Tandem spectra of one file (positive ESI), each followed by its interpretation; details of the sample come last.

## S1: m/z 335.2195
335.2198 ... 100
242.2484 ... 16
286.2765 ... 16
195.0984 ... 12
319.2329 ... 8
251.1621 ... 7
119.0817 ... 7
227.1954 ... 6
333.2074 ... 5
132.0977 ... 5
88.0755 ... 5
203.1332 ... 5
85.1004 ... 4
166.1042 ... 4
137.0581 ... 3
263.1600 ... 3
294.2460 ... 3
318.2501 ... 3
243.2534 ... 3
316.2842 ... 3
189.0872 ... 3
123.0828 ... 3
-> Best ion formula, uncertain: C20H31O4+. This scan alone may not settle the call. tR 4.0 min.

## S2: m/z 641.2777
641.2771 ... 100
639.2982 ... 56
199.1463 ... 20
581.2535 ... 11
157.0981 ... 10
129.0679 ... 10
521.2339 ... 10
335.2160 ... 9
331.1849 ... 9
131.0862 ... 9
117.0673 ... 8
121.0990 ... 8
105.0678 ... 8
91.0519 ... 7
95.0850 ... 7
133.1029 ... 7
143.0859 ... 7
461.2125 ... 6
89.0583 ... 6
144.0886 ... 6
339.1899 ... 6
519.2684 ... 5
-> Losses from the precursor: C2H4O2 to 581.2535, C6H12O6 to 461.2125. By mass alone: 95.0850 C7H11+, 89.0583 C4H9O2+. No formula scored well. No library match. tR 4.0 min.

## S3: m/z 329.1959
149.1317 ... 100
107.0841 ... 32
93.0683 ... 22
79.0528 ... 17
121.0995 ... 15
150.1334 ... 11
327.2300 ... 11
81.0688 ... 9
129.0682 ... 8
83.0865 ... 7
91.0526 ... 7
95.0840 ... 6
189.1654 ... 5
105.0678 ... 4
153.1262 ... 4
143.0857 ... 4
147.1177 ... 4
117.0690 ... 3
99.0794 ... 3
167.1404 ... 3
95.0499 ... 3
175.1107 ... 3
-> C17H29O6+; most likely C17H28O6 as [M+H]+. No structure assigned. Confidence 0.86. tR 3.9 min.
Assigned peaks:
79.0528 C6H7+
81.0688 C6H9+
91.0526 C7H7+
93.0683 C7H9+
95.0840 C7H11+
107.0841 C8H11+
121.0995 C9H13+
129.0682 C10H9+
149.1317 C11H17+
153.1262 C10H17O+

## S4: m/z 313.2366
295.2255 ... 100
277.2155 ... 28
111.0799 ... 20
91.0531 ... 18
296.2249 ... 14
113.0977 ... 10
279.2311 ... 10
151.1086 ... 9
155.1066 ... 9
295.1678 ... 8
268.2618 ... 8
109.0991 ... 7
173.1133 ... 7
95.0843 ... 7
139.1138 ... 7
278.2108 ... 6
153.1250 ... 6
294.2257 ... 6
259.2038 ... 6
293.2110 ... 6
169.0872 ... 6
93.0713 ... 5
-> C18H33O4+; most likely C18H32O4 as [M+H]+. No structure assigned. Confidence 0.80. tR 4.0 min.
Assigned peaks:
91.0531 C7H7+
95.0843 C7H11+
111.0799 C7H11O+
155.1066 C9H15O2+
259.2038 C18H27O+ loss of 3 H2O
277.2155 C18H29O2+ loss of 2 H2O
295.2255 C18H31O3+ loss of H2O

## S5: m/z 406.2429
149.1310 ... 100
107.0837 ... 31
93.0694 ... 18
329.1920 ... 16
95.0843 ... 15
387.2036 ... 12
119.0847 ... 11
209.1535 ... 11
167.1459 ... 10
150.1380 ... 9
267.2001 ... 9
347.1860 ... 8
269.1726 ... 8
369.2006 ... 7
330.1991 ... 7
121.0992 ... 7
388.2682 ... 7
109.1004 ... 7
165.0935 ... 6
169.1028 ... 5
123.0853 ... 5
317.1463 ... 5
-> C19H36NO8+; most likely C19H32O8 as [M+NH4]+. No structure assigned. Likely class: Carboxylic acids and derivatives. This scan alone may not settle the call. Confidence 0.92. tR 4.0 min.
Assigned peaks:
93.0694 C7H9+
95.0843 C7H11+
107.0837 C8H11+
109.1004 C8H13+
119.0847 C9H11+
149.1310 C11H17+
209.1535 C13H21O2+
269.1726 C15H25O4+
329.1920 C17H29O6+ loss of C2H7NO2

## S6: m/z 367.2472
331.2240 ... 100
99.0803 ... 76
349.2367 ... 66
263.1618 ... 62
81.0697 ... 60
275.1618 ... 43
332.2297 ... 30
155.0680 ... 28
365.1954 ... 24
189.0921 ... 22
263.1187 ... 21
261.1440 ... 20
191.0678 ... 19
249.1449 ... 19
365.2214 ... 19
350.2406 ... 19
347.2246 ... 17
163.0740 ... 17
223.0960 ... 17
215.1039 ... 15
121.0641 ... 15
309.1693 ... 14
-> C21H35O5+; most likely C21H34O5 as [M+H]+. No structure assigned. tR 4.0 min.

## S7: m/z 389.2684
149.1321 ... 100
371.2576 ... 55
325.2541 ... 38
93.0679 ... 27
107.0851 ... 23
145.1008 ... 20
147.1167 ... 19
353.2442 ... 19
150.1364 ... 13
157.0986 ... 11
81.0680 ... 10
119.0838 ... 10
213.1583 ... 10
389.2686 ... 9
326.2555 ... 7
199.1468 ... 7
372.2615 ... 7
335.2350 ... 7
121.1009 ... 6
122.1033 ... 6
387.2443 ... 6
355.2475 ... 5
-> C24H37O4+; most likely C24H36O4 as [M+H]+. No structure assigned. Confidence 0.77. tR 3.9 min.
Possible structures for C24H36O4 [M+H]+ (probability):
3,12-Diketocholanic acid, CC(CCC(=O)O)C1CCC2C3CCC4CC(=O)CCC4(C)C3CC(=O)C12C, p=0.35
7,12-Dioxo-5beta-cholan-24-oic acid, CC(CCC(=O)O)C1CCC2C3C(=O)CC4CCCCC4(C)C3CC(=O)C12C, p=0.04
3,11-Dioxo-5beta-cholan-24-oic Acid, CC(CCC(=O)O)C1CCC2C3CCC4CC(=O)CCC4(C)C3C(=O)CC12C, p=0.03
none of these, p=0.58
Assigned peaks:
107.0851 C8H11+
119.0838 C9H11+
121.1009 C9H13+
145.1008 C11H13+
147.1167 C11H15+
149.1321 C11H17+
199.1468 C15H19+
335.2350 C24H31O+ loss of 3 H2O
353.2442 C24H33O2+ loss of 2 H2O
371.2576 C24H35O3+ loss of H2O
389.2686 precursor

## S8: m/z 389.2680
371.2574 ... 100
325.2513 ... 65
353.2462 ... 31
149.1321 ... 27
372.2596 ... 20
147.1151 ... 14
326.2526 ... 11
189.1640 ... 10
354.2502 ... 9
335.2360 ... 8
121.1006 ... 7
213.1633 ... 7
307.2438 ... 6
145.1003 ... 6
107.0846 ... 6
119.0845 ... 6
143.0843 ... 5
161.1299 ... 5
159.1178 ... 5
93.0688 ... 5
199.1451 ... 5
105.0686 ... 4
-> Tentatively 3,12-Diketocholanic acid, CC(CCC(=O)O)C1CCC2C3CCC4CC(=O)CCC4(C)C3CC(=O)C12C or a related isomer (C24H36O4, [M+H]+). Confidence 0.50. tR 3.9 min.
Possible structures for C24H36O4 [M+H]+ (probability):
3,12-Diketocholanic acid, CC(CCC(=O)O)C1CCC2C3CCC4CC(=O)CCC4(C)C3CC(=O)C12C, p=0.32
7,12-Dioxo-5beta-cholan-24-oic acid, CC(CCC(=O)O)C1CCC2C3C(=O)CC4CCCCC4(C)C3CC(=O)C12C, p=0.05
none of these, p=0.63
Assigned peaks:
93.0688 C7H9+
105.0686 C8H9+
107.0846 C8H11+
119.0845 C9H11+
121.1006 C9H13+
143.0843 C11H11+
145.1003 C11H13+
147.1151 C11H15+
149.1321 C11H17+
213.1633 C16H21+
325.2513 C23H33O+ loss of CH2O2 + H2O
335.2360 C24H31O+ loss of 3 H2O
353.2462 C24H33O2+ loss of 2 H2O
371.2574 C24H35O3+ loss of H2O

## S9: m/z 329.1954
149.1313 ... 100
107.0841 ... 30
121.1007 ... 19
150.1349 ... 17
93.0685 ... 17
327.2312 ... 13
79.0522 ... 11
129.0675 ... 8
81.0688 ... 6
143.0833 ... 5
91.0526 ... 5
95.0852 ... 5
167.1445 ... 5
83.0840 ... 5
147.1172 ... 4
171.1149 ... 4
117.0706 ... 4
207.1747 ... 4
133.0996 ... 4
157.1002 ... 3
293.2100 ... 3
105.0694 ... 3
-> C17H29O6+; most likely C17H28O6 as [M+H]+. No structure assigned. Likely class: Carboxylic acids and derivatives. Confidence 0.86. tR 4.0 min.
Assigned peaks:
81.0688 C6H9+
83.0840 C6H11+
91.0526 C7H7+
93.0685 C7H9+
95.0852 C7H11+
107.0841 C8H11+
121.1007 C9H13+
149.1313 C11H17+
171.1149 C13H15+

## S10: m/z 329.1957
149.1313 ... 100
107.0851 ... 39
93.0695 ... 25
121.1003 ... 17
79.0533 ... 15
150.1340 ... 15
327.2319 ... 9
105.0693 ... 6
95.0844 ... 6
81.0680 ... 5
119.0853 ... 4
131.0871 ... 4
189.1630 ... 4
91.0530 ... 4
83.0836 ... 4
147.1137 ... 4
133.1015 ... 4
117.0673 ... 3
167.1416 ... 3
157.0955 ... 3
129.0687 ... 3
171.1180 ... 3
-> C17H29O6+; most likely C17H28O6 as [M+H]+. No structure assigned. Confidence 0.87. tR 3.9 min.
Assigned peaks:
79.0533 C6H7+
93.0695 C7H9+
95.0844 C7H11+
105.0693 C8H9+
107.0851 C8H11+
119.0853 C9H11+
121.1003 C9H13+
149.1313 C11H17+

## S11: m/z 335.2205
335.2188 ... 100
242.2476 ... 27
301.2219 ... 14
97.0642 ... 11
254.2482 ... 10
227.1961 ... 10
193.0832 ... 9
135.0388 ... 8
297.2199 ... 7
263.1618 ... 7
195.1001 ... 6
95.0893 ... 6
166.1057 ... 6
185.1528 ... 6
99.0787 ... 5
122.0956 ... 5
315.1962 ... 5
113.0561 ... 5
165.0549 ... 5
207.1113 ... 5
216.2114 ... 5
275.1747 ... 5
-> Composition C18H32NaO4+; not identified further. Another ion of the same compound would help confirm this. tR 4.0 min.

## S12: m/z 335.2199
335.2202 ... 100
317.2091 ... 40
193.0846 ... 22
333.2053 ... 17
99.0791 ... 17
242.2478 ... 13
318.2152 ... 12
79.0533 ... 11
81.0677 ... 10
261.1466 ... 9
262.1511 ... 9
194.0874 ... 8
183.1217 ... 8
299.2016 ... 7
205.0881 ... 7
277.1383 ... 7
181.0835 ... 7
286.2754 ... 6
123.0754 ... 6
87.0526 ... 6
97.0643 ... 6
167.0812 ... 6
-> Composition C20H31O4+; not identified further. tR 3.9 min.

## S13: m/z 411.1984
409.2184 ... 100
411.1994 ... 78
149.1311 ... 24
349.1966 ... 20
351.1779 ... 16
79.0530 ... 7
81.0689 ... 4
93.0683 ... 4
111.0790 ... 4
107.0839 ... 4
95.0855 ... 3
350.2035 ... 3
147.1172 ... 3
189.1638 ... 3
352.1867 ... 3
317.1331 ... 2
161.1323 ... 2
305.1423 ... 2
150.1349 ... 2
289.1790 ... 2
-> C19H32NaO8+; most likely C19H32O8 as [M+Na]+. No structure assigned. tR 3.9 min.

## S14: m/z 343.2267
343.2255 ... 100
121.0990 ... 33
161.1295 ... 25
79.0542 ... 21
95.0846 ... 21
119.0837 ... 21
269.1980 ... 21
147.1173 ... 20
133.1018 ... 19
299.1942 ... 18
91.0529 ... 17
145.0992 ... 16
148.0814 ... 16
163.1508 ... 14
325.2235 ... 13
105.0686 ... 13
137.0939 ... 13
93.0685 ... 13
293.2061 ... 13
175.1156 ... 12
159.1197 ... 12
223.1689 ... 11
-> Composition C22H31O3+; not identified further. This scan alone may not settle the call. tR 4.0 min.

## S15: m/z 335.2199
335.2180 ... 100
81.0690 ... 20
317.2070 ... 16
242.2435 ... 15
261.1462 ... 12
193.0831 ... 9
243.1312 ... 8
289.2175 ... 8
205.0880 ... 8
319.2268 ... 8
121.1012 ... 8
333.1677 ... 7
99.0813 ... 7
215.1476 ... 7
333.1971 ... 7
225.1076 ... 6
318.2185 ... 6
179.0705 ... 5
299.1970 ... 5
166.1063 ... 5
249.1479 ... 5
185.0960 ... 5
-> Best ion formula, uncertain: C18H32NaO4+. Another ion of the same compound would help confirm this. tR 3.9 min.

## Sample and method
Species: Homo sapiens
Mass spectrometer: maXis
Run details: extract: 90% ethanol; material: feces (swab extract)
Study: AMG 500 09202016
